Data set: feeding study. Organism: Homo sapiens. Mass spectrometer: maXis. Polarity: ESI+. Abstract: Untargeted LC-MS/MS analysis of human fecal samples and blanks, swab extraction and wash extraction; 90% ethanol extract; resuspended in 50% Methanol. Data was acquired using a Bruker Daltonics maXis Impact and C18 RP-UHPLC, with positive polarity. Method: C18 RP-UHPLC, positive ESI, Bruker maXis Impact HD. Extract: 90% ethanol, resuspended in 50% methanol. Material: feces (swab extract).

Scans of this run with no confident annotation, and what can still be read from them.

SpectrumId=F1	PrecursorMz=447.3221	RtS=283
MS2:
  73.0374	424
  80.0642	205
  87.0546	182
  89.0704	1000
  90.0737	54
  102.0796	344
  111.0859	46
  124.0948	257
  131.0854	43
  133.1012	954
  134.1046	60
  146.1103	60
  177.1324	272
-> By mass alone: 89.0704 C3H9N2O+, 87.0546 C3H7N2O+.

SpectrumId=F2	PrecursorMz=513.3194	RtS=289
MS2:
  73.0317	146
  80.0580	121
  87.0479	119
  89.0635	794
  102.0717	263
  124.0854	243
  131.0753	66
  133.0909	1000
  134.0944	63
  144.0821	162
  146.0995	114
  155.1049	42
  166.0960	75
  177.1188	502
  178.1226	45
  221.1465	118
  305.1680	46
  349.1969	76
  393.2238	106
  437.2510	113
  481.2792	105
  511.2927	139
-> Ion formula probably C29H46NaO6+. Another ion of the same compound would help confirm this. Much of the strong signal is not assigned to this ion.

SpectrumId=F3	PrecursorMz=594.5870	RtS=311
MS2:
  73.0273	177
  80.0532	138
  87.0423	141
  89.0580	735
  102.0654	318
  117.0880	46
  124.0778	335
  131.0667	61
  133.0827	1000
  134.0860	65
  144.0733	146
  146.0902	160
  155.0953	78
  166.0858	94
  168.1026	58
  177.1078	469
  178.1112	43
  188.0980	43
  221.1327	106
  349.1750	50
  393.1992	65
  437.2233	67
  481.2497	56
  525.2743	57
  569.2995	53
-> By mass alone: 124.0778 C7H10NO+, 73.0273 C3H5O2+.

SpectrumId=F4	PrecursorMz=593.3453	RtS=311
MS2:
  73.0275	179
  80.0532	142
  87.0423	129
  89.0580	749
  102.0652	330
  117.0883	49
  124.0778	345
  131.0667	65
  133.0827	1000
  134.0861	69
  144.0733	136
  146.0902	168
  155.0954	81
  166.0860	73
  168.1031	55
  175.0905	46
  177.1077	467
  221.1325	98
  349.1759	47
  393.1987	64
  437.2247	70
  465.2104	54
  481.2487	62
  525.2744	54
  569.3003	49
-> By mass alone: 124.0778 C7H10NO+, 73.0275 C3H5O2+.

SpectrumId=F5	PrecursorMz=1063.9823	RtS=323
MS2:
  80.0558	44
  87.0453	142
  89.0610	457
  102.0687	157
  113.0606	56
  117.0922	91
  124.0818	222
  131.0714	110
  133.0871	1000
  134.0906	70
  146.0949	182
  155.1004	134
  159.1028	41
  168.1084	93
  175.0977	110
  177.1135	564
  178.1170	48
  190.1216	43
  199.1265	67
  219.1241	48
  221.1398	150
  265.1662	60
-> By mass alone: 89.0610 C4H9O2+, 87.0453 C4H7O2+. Possible markers: 89.0610 (polyethylene glycol unit).

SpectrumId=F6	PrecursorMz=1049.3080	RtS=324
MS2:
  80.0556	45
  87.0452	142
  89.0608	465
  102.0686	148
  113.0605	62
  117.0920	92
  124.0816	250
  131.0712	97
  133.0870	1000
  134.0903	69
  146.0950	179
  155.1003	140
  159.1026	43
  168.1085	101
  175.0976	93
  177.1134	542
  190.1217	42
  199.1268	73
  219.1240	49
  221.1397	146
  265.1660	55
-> By mass alone: 89.0608 C4H9O2+, 87.0452 C4H7O2+. Possible markers: 89.0608 (polyethylene glycol unit).

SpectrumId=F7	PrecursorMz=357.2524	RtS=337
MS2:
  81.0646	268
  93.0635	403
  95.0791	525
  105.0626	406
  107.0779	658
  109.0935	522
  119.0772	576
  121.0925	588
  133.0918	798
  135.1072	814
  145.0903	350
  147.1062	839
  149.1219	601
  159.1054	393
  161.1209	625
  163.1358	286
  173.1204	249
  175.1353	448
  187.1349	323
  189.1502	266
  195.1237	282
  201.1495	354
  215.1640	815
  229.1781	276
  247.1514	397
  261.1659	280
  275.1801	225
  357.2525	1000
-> Not annotated.

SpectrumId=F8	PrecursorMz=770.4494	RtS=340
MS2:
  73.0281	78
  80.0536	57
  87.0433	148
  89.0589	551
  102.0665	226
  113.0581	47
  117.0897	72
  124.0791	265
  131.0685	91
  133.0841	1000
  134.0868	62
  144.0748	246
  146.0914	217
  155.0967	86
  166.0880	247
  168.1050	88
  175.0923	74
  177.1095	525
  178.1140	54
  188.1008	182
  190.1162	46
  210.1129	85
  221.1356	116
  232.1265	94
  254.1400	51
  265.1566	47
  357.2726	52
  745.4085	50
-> By mass alone: 146.0914 C5H12N3O2+, 89.0589 C4H9O2+, 87.0433 C4H7O2+, 73.0281 C3H5O2+. Possible markers: 89.0589 (polyethylene glycol unit).
